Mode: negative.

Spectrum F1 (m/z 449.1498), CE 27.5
mz 59.0138 intens 295 C2H3O2-, mz 61.9883 intens 48, mz 62.9641 intens 253, mz 78.9590 intens 590 O3P-, mz 80.9747 intens 304 H2O3P-, mz 149.0009 intens 140 C4H6O4P-, mz 205.1594 intens 70 C14H21O-, mz 355.1679 intens 157 C18H28O5P-, mz 385.1785 intens 207, mz 449.1495 intens 1000 C19H31O8P2- (precursor)
Which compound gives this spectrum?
Tentative composition C19H31O8P2-. Confidence 0.70.

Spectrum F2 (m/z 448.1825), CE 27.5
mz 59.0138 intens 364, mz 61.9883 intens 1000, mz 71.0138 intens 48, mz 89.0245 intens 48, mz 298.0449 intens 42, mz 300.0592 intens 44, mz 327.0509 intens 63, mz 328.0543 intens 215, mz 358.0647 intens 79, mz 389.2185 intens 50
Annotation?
Formula candidates: C19H30NO11- 0.84. Under C19H30NO11-: peaks explained: 89.0245 C3H5O3-, 71.0138 C3H3O2-, 59.0138 C2H3O2-.

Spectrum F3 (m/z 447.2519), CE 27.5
mz 59.0139 intens 21, mz 78.9591 intens 166 O3P-, mz 110.9854 intens 115 CH4O4P-, mz 167.0115 intens 130 C4H8O5P-, mz 185.0224 intens 33, mz 221.0821 intens 30, mz 279.2329 intens 1000 C18H31O2-, mz 280.2364 intens 116, mz 447.2509 intens 210 C22H40O7P- (precursor)
Best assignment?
Tentatively CCCCCC=CCC=CCCCCCCCC(=O)OCC(O)COP(=O)(O)OC or a related isomer (C22H41O7P, [M-H]-). Confidence 0.54.
Possible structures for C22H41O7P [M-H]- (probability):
- CCCCCC=CCC=CCCCCCCCC(=O)OCC(O)COP(=O)(O)OC, p=0.54
- CCCCCC=CCC=CCCCCCCCC(=O)OC(CO)COP(=O)(O)OC (in silico), p=0.06
- something else, p=0.40

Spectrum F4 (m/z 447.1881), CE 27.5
mz 59.0139 intens 363 C2H3O2-, mz 71.0139 intens 152 C3H3O2-, mz 73.0295 intens 196 C3H5O2-, mz 101.0245 intens 1000 C4H5O3-, mz 181.1235 intens 302 C11H17O2-, mz 225.1134 intens 678 C12H17O4-, mz 255.0299 intens 208, mz 271.0248 intens 277, mz 300.0276 intens 426, mz 301.0352 intens 387
Annotation?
Tentative composition C20H31O11-. Confidence 0.76.

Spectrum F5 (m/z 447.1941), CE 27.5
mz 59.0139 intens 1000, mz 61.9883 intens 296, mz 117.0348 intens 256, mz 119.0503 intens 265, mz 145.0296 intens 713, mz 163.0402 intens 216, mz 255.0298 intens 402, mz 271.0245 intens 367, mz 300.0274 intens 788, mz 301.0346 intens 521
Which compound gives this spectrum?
By mass alone: 119.0503 C8H7O-, 59.0139 C2H3O2-.

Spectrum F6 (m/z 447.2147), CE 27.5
mz 59.0138 intens 74 C2H3O2-, mz 78.9591 intens 603 O3P-, mz 96.9697 intens 73 H2O4P-, mz 152.9960 intens 1000 C3H6O5P-, mz 171.0066 intens 36, mz 255.0301 intens 31, mz 271.0254 intens 39, mz 300.0276 intens 62, mz 301.0353 intens 53, mz 447.2191 intens 108 C21H36O8P- (precursor)
Identity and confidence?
Probably LPA 18:3;O, C21H37O8P, as [M-H]-. Confidence 0.79.

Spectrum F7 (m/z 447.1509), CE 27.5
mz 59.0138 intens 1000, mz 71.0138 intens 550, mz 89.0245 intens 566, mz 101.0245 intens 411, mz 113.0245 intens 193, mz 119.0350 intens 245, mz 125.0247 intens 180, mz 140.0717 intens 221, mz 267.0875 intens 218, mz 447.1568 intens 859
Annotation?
Precursor loses C6H12O6 to 267.0875. By mass alone: 140.0717 C7H10NO2-, 125.0247 C6H5O3-, 119.0350 C4H7O4-, 113.0245 C5H5O3-, 101.0245 C4H5O3-, 89.0245 C3H5O3-, 71.0138 C3H3O2-, 59.0138 C2H3O2-. Possible markers: 113.0245 (hexuronic acid or hexose fragment), 89.0245 (lactate).

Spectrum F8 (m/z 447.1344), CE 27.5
mz 59.0138 intens 23 C2H3O2-, mz 62.9641 intens 12, mz 78.9591 intens 422 O3P-, mz 96.9694 intens 21 H2O4P-, mz 149.0010 intens 208 C4H6O4P-, mz 152.9957 intens 14, mz 158.9257 intens 18, mz 179.0118 intens 30 C5H8O5P-, mz 431.1028 intens 30, mz 447.1345 intens 1000 C19H29O8P2- (precursor)
Which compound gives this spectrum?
Tentative composition C19H29O8P2-. Confidence 0.57.
Possible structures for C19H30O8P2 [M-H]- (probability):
- CC(C)(C)c1ccc(OP2(=O)OCC3(COP(=O)(O)OC3)CO2)c(C(C)(C)C)c1, p=0.47
- something else, p=0.53

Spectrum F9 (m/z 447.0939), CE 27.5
mz 59.0138 intens 1000 C2H3O2-, mz 71.0139 intens 193 C3H3O2-, mz 101.0245 intens 128 C4H5O3-, mz 113.0247 intens 86 C5H5O3-, mz 153.0922 intens 231 C9H13O2-, mz 161.0456 intens 198 C6H9O5-, mz 225.1496 intens 441, mz 327.0510 intens 324 C17H11O7-, mz 357.0609 intens 83, mz 387.2025 intens 213
Which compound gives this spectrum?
Tentatively Orientin, O=c1cc(-c2ccc(O)c(O)c2)oc2c(C3OC(CO)C(O)C(O)C3O)c(O)cc(O)c12 or a related isomer (C21H20O11, [M-H]-). Confidence 0.51.
Possible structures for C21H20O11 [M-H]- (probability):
- Orientin, O=c1cc(-c2ccc(O)c(O)c2)oc2c(C3OC(CO)C(O)C(O)C3O)c(O)cc(O)c12, p=0.17
- something else, p=0.83

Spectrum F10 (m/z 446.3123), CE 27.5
mz 59.0138 intens 315 C2H3O2-, mz 61.9883 intens 1000, mz 180.0399 intens 94, mz 211.1415 intens 116, mz 236.1008 intens 230, mz 237.1036 intens 176, mz 238.1078 intens 292, mz 300.0276 intens 170, mz 301.0341 intens 135
Identity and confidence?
Tentative composition C23H44NO7-. Confidence 0.51.

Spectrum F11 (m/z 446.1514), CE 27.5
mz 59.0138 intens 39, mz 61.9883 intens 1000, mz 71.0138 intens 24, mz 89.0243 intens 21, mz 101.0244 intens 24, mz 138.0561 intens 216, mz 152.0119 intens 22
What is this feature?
Formula candidates: C15H28NO14- 0.80. By mass alone: 138.0561 C7H8NO2-.

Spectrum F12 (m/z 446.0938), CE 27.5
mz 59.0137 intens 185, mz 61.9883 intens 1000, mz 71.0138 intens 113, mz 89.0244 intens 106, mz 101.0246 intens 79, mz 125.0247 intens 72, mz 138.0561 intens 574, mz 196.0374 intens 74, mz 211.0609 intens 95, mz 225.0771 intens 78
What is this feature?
By mass alone: 138.0561 C7H8NO2-, 125.0247 C6H5O3-, 101.0246 C4H5O3-, 89.0244 C3H5O3-, 71.0138 C3H3O2-, 59.0137 C2H3O2-.

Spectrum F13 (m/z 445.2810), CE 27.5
mz 59.0139 intens 116 C2H3O2-, mz 61.9883 intens 179, mz 69.0346 intens 669 C4H5O-, mz 71.0140 intens 58 C3H3O2-, mz 87.0452 intens 207 C4H7O2-, mz 113.0245 intens 215 C5H5O3-, mz 131.0351 intens 242 C5H7O4-, mz 331.2492 intens 407 C18H35O5-, mz 332.2515 intens 59, mz 445.2809 intens 1000 C23H41O8- (precursor)
Best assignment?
Tentative composition C23H41O8-. Confidence 0.51.

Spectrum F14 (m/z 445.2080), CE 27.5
mz 59.0138 intens 687 C2H3O2-, mz 71.0138 intens 949 C3H3O2-, mz 73.0295 intens 289 C3H5O2-, mz 85.0295 intens 419 C4H5O2-, mz 89.0245 intens 578 C3H5O3-, mz 101.0245 intens 799 C4H5O3-, mz 113.0245 intens 337 C5H5O3-, mz 149.0456 intens 228 C5H9O5-, mz 161.0456 intens 349 C6H9O5-, mz 313.1656 intens 1000 C16H25O6-
Which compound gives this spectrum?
Tentatively CC1(C)C2C=C(COC3OC(COC4OCC(O)(CO)C4O)C(O)C(O)C3O)CC1C2 or a related isomer (C21H34O10, [M-H]-). Confidence 0.51.
Possible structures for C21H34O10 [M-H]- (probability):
- CC1(C)C2C=C(COC3OC(COC4OCC(O)(CO)C4O)C(O)C(O)C3O)CC1C2, p=0.09
- CC1(C)C2CC=C(COC3OC(COC4OCC(O)(CO)C4O)C(O)C(O)C3O)C1C2, p=0.09
- C=C1C(OC2OC(COC3OCC(O)(CO)C3O)C(O)C(O)C2O)CC2CC1C2(C)C, p=0.05
- CC1(C)C2CC=C(COC3OC(COC4OC(CO)C(O)C4O)C(O)C(O)C3O)C1C2, p=0.03
- something else, p=0.74

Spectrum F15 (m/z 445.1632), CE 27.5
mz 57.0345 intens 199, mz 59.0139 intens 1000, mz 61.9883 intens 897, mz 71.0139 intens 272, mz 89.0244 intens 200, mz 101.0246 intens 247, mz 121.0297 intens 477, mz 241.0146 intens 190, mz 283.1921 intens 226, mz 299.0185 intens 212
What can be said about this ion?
Formula candidates: C22H25N2O8- 0.09. By mass alone: 101.0246 C4H5O3-, 89.0244 C3H5O3-, 71.0139 C3H3O2-, 59.0139 C2H3O2-, 57.0345 C3H5O-. Possible markers: 89.0244 (lactate).

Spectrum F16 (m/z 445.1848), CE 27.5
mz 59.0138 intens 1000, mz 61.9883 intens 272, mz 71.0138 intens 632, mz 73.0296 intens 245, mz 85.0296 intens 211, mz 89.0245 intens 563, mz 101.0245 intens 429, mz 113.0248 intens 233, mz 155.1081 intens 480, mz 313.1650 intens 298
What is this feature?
By mass alone: 155.1081 C9H15O2-, 113.0248 C5H5O3-, 101.0245 C4H5O3-, 89.0245 C3H5O3-, 85.0296 C4H5O2-, 73.0296 C3H5O2-, 71.0138 C3H3O2-, 59.0138 C2H3O2-. Possible markers: 113.0248 (hexuronic acid or hexose fragment), 89.0245 (lactate).

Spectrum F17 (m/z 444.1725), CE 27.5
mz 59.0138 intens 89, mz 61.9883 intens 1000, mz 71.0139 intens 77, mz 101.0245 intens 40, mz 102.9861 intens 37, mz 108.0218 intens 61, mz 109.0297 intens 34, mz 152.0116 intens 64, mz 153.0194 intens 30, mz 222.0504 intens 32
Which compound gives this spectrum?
By mass alone: 71.0139 C3H3O2-, 59.0138 C2H3O2-.

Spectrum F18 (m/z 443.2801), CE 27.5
mz 59.0138 intens 1000 C2H3O2-, mz 383.3169 intens 24
Best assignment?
Tentative composition C27H39O5-. Confidence 0.52.

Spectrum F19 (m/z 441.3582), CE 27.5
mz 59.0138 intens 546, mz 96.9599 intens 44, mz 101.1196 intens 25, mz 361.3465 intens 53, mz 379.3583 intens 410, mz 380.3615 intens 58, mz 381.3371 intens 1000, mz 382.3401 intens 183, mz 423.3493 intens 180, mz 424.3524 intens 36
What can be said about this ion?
Precursor loses H2O to 423.3493, C2H4O2 to 381.3371. By mass alone: 59.0138 C2H3O2-.

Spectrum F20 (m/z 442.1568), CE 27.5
mz 59.0139 intens 196 C2H3O2-, mz 61.9883 intens 1000, mz 71.0139 intens 152 C3H3O2-, mz 75.0088 intens 213 C2H3O3-, mz 89.0244 intens 74 C3H5O3-, mz 101.0244 intens 218 C4H5O3-, mz 133.0660 intens 422 C9H9O-, mz 221.0455 intens 327 C11H9O5-, mz 236.1222 intens 84, mz 382.1802 intens 152
What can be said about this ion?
Tentative composition C16H28NO13-. Confidence 0.58.

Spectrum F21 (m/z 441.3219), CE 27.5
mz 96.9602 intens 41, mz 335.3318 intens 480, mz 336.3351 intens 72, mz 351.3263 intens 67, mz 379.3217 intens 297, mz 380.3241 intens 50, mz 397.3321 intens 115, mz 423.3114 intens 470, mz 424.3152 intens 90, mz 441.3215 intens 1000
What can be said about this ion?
Tentative composition C25H45O6-.

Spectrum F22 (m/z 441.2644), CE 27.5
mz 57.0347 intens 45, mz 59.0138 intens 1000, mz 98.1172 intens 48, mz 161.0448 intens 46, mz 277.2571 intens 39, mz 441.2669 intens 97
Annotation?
Formula candidates: C27H37O5- 0.70. If right, neutral C27H38O5, [M-H]-. Under C27H37O5-: assigned ions: 59.0138 C2H3O2-, 57.0347 C3H5O-.

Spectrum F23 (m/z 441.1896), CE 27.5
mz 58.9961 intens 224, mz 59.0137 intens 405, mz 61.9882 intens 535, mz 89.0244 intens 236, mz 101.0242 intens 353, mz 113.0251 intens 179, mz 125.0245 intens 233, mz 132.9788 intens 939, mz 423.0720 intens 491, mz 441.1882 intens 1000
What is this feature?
By mass alone: 125.0245 C6H5O3-, 113.0251 C5H5O3-, 89.0244 C3H5O3-, 59.0137 C2H3O2-. Possible markers: 113.0251 (hexuronic acid or hexose fragment), 89.0244 (lactate).

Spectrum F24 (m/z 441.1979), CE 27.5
mz 59.0138 intens 507 C2H3O2-, mz 61.9883 intens 1000, mz 71.0139 intens 246 C3H3O2-, mz 73.0295 intens 141 C3H5O2-, mz 85.0296 intens 133 C4H5O2-, mz 101.0245 intens 351 C4H5O3-, mz 113.0245 intens 135 C5H5O3-, mz 161.0459 intens 108 C6H9O5-, mz 235.1187 intens 572 C10H19O6-, mz 381.1764 intens 770 C16H29O10-
Identity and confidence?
Ion formula C18H33O12-; adduct and structure open. Confidence 1.00.

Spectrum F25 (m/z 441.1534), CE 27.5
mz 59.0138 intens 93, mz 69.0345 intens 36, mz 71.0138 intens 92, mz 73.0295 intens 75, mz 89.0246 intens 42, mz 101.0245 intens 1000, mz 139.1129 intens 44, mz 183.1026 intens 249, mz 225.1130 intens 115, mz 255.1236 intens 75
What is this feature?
By mass alone: 101.0245 C4H5O3-, 73.0295 C3H5O2-, 71.0138 C3H3O2-, 59.0138 C2H3O2-.

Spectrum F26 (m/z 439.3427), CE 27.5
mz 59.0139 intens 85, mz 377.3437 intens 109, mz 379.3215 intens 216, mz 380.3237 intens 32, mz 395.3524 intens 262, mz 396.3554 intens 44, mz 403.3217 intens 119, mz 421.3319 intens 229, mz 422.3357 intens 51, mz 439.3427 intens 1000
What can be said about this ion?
Ion formula C26H47O5-; adduct and structure open.

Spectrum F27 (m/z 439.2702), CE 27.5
mz 59.0137 intens 304 C2H3O2-, mz 71.0138 intens 319 C3H3O2-, mz 73.0296 intens 124 C3H5O2-, mz 85.0296 intens 103 C4H5O2-, mz 113.0244 intens 169 C5H5O3-, mz 277.2169 intens 1000, mz 278.2208 intens 116, mz 291.2331 intens 247 C19H31O2-, mz 319.2278 intens 162 C20H31O3-, mz 331.2281 intens 104 C21H31O3-
Which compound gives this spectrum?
Ion C24H39O7-, likely [M-H]- of C24H40O7; structure open. Confidence 0.98.

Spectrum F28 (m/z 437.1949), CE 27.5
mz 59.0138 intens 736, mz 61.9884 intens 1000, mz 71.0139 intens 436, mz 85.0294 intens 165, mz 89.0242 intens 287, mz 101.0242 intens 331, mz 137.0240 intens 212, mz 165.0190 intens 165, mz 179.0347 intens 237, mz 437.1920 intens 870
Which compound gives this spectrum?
By mass alone: 89.0242 C3H5O3-, 85.0294 C4H5O2-, 71.0139 C3H3O2-, 59.0138 C2H3O2-. Possible markers: 89.0242 (lactate).

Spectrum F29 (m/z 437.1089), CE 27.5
mz 59.0138 intens 469 C2H3O2-, mz 61.9883 intens 522, mz 89.0244 intens 285 C3H5O3-, mz 109.0296 intens 289 C6H5O2-, mz 123.0453 intens 277 C7H7O2-, mz 125.0245 intens 239 C6H5O3-, mz 167.0348 intens 372 C8H7O4-, mz 289.0721 intens 621 C15H13O6-, mz 347.0770 intens 1000, mz 437.1104 intens 272 C20H21O11- (precursor)
Which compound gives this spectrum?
Ion formula C20H21O11-; adduct and structure open. Confidence 1.00.

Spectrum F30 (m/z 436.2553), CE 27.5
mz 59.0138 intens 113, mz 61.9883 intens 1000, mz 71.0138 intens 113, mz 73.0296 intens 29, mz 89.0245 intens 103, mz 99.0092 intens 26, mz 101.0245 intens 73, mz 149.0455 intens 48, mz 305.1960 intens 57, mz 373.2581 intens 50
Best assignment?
Formula candidates: C20H38NO9- 0.88. Under C20H38NO9-: fragment formulas: 149.0455 C5H9O5-, 101.0245 C4H5O3-, 89.0245 C3H5O3-, 71.0138 C3H3O2-, 59.0138 C2H3O2-.

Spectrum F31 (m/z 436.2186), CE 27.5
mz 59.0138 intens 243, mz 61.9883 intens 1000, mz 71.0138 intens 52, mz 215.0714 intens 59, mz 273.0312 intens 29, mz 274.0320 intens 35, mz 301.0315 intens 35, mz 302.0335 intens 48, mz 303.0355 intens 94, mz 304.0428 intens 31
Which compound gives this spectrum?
Formula candidates: C19H34NO10- 0.73. Under C19H34NO10-: main product ions: 215.0714 C13H11O3-, 71.0138 C3H3O2-, 59.0138 C2H3O2-.

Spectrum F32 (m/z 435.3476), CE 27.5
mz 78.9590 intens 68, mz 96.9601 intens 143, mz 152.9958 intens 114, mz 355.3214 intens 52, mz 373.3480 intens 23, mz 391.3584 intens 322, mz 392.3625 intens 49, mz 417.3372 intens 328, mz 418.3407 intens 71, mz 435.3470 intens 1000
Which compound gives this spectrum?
Ion C27H47O4-, likely [M-H]- of C27H48O4; structure open.

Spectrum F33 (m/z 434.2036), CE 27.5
mz 59.0138 intens 1000 C2H3O2-, mz 60.0172 intens 109, mz 61.9883 intens 904, mz 71.0138 intens 175 C3H3O2-, mz 73.0296 intens 50 C3H5O2-, mz 85.0294 intens 65 C4H5O2-, mz 101.0245 intens 138 C4H5O3-, mz 161.0458 intens 74 C6H9O5-, mz 303.1821 intens 63 C15H27O6-, mz 374.2267 intens 192
Best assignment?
Tentative composition C19H32NO10-. Confidence 0.65.

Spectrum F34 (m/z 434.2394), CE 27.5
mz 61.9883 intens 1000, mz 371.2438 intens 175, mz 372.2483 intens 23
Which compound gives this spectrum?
Tentative composition C20H36NO9-. Confidence 0.54.

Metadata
Source given for the study: Laurus nobilis
Acquired on: Q Exactive
Data set: Reference metabolome of Laurus nobilis, several tissues, redundant spectra removed
